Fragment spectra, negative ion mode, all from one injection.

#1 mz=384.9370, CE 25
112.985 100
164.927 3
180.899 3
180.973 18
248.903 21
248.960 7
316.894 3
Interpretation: Reads as inorganic or metal-containing ion. Estimated probability 0.80. Elutes at 6.8 min.

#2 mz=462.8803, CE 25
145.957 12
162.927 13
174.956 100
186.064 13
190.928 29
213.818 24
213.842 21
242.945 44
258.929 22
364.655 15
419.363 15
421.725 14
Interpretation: Reads as inorganic or metal-containing ion. Estimated probability 0.80. Elutes at 6.8 min.

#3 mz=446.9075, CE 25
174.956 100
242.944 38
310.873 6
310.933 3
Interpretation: Reads as inorganic or metal-containing ion. Estimated probability 0.80. Elutes at 6.8 min.

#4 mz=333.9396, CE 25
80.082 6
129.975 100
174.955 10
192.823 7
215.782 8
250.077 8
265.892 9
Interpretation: Reads as inorganic or metal-containing ion. This scan alone may not settle the call. Estimated probability 0.78. Elutes at 6.8 min.

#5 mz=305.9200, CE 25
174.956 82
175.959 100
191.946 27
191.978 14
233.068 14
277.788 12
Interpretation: Reads as inorganic or metal-containing ion. Estimated probability 0.80. Elutes at 6.9 min.

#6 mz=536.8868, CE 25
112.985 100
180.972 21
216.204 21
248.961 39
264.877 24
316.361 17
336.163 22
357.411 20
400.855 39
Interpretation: Reads as inorganic or metal-containing ion. Estimated probability 0.65. Elutes at 6.9 min.

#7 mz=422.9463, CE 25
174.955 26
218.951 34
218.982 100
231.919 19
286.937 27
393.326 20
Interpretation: Reads as inorganic or metal-containing ion. Estimated probability 0.80. Elutes at 6.9 min.

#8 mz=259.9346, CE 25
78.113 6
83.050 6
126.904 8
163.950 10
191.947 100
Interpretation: Reads as inorganic or metal-containing ion. Estimated probability 0.80. Elutes at 6.7 min.

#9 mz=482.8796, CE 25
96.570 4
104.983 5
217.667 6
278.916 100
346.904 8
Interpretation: Reads as inorganic or metal-containing ion. This scan alone may not settle the call. Estimated probability 0.78. Elutes at 6.8 min.

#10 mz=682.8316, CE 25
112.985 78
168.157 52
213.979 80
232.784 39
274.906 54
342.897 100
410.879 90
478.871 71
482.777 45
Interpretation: Reads as inorganic or metal-containing ion. Estimated probability 0.80. Elutes at 6.8 min.

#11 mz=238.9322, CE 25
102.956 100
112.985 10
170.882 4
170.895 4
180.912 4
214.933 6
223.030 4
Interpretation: Reads as inorganic or metal-containing ion. Estimated probability 0.80. Elutes at 6.8 min.

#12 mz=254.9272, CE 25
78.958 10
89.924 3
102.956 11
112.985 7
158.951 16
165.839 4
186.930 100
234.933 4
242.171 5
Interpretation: Reads as inorganic or metal-containing ion. Estimated probability 0.80. The spectrum may be mixed. Elutes at 6.9 min.

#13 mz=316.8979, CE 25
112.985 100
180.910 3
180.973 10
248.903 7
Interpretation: Reads as inorganic or metal-containing ion. Estimated probability 0.80. The spectrum may be mixed. Elutes at 6.9 min.

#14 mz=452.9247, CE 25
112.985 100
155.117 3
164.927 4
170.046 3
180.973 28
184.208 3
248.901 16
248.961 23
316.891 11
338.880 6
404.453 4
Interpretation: Reads as inorganic or metal-containing ion. Estimated probability 0.80. Elutes at 6.8 min.

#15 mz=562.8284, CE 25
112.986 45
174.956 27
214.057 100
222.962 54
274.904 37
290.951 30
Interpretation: Reads as inorganic or metal-containing ion. Estimated probability 0.65. Elutes at 6.9 min.

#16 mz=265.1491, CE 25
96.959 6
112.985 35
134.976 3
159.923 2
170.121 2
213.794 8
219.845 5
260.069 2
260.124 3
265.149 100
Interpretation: Best ion formula, uncertain: C12H25O4S-. Elutes at 6.9 min.

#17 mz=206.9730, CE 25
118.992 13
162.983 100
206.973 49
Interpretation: Reads as inorganic or metal-containing ion. Estimated probability 0.80. Elutes at 6.9 min.

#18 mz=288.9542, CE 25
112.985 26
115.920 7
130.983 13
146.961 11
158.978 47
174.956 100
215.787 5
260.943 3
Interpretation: Reads as inorganic or metal-containing ion. Estimated probability 0.80. The spectrum may be mixed. Elutes at 6.8 min.

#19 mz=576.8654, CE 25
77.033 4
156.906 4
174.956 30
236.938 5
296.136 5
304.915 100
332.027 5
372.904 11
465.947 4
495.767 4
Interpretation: Reads as inorganic or metal-containing ion. Estimated probability 0.80. Elutes at 6.9 min.

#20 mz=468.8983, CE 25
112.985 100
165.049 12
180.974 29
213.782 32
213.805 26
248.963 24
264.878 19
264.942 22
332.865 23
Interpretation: Reads as inorganic or metal-containing ion. Estimated probability 0.80. Elutes at 6.8 min.

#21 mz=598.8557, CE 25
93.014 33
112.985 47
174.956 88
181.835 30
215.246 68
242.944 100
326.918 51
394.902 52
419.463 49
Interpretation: Reads as inorganic or metal-containing ion. Estimated probability 0.65. Elutes at 6.9 min.

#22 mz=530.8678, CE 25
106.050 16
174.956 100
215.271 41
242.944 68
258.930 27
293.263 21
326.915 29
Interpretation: Reads as inorganic or metal-containing ion. Estimated probability 0.80. Elutes at 6.9 min.

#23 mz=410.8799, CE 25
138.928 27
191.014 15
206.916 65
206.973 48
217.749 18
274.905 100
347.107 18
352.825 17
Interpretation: Reads as inorganic or metal-containing ion. Estimated probability 0.80. Elutes at 6.8 min.

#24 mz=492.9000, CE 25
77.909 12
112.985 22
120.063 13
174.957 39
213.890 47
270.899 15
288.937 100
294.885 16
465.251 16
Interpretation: Reads as inorganic or metal-containing ion. Estimated probability 0.80. Elutes at 6.8 min.

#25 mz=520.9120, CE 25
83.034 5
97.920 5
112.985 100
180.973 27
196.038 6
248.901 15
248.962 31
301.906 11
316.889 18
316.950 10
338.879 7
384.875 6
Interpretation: Reads as inorganic or metal-containing ion. Estimated probability 0.80. Elutes at 6.8 min.

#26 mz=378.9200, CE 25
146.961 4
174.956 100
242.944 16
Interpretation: Reads as inorganic or metal-containing ion. Estimated probability 0.80. Elutes at 6.9 min.

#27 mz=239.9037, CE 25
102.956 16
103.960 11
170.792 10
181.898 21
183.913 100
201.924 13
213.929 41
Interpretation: Reads as inorganic or metal-containing ion. Estimated probability 0.80. Elutes at 6.9 min.

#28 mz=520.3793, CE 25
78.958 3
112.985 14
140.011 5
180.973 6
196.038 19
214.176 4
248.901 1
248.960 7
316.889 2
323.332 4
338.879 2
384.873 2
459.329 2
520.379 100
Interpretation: A weak lead: LPE O-22:1, C27H56NO6P, [M-H]-. Elutes at 6.9 min.

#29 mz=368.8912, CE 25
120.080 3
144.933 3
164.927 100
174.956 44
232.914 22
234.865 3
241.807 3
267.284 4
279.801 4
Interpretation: Reads as inorganic or metal-containing ion. Estimated probability 0.80. Elutes at 6.8 min.

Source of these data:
Species: Homo sapiens
MS platform: ABI Sciex 6600 TripleTOF
Preparation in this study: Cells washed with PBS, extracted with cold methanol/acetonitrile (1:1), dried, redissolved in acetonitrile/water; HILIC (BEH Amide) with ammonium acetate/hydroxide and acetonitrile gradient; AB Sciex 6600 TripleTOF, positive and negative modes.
This injection: material: Cultured cells; strain: PLC/PRF/5 (PLC) hepatocellular carcinoma cell line; genotype: wild type; chromatography: HILIC; ACQUITY UPLC BEH Amide (100 x 2.1mm,1.7um)
Study: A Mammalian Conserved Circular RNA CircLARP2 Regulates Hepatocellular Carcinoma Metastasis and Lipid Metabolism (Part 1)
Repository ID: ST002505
